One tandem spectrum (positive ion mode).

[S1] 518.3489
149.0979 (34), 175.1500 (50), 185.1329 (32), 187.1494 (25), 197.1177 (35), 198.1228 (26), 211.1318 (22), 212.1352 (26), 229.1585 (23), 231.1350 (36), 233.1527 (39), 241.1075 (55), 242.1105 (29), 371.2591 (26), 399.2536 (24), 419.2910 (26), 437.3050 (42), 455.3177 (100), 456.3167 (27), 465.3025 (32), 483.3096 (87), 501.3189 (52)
Tentative composition C30H48NO6+. A better scan would help confirm this. Eluted at 5.6 min.

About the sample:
Sample origin: Mus musculus
Acquired on: impact
This injection: material: caecum tissue; extract: methanol-water (1:1); method: C18 RP-UHPLC, Bruker Maxis Impact, positive ESI; health: healthy
Dataset: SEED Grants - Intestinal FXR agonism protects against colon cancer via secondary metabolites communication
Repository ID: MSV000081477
